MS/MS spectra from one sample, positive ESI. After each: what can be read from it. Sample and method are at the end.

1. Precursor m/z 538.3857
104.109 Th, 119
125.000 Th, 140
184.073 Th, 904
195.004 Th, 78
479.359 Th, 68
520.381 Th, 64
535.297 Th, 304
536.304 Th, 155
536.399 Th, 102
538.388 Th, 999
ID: Tentatively the lipid LPC 19:0 (C27H56NO7P, [M+H]+). It comes off at 538 s.
Assigned peaks: 125.000 C2H6O4P+; 195.004 C5H8O6P+; 538.388 C27H57NO7P+ precursor

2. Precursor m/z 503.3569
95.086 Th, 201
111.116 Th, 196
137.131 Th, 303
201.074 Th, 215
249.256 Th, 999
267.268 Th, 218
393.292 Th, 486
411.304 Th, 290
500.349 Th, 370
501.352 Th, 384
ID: Low-mass fragments fit 111.116 C8H15+, 95.086 C7H11+. It comes off at 538 s.

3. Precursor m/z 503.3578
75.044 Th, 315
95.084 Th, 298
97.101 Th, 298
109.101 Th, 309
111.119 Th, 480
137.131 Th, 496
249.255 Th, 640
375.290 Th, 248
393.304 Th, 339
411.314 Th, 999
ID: Low-mass fragments fit 97.101 C7H13+, 75.044 C3H7O2+. It comes off at 539 s.

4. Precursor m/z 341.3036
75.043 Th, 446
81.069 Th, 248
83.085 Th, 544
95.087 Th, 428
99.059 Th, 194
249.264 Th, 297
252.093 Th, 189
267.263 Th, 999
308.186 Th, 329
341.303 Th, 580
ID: Ion formula C21H41O3+; adduct and structure open. Some main peaks are unassigned, so the spectrum may be mixed. It comes off at 539 s.

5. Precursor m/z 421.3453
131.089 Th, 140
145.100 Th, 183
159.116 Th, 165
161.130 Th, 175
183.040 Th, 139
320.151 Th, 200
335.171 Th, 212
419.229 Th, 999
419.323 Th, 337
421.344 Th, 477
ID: Ion formula C30H45O+; adduct and structure open. This scan alone may not settle the call. Some main peaks are unassigned, so the spectrum may be mixed. It comes off at 540 s.

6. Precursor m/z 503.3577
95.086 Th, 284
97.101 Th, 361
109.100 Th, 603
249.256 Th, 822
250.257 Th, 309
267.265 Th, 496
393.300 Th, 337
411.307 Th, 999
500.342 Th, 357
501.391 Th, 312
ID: Low-mass fragments fit 97.101 C7H13+, 95.086 C7H11+. It comes off at 540 s.

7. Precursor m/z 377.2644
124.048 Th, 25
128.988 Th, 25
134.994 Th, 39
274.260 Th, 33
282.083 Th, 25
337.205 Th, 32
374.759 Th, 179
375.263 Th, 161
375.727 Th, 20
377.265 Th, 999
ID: Best ion formula, uncertain: C21H38NaO4+. This scan alone may not settle the call. It comes off at 543 s.

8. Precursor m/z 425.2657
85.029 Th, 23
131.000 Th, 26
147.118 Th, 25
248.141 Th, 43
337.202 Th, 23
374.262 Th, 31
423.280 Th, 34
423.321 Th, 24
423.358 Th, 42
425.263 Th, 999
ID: Best ion formula, uncertain: C20H42O7P+. This scan alone may not settle the call. It comes off at 543 s.

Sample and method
Organism or sample type: Mus musculus
Acquired on: maXis
Extract: ethanol-water (9:1)
Time: 6 months
Antibiotics: none
Method: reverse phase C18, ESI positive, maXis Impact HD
Treatment: normal chow diet
Material: feces
Strain: C57Bl/6
Dataset: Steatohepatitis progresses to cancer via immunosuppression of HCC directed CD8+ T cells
Keywords: Steatohepatitis, cancer, immunosuppression, NASH, NAFLD, HCC
Accession: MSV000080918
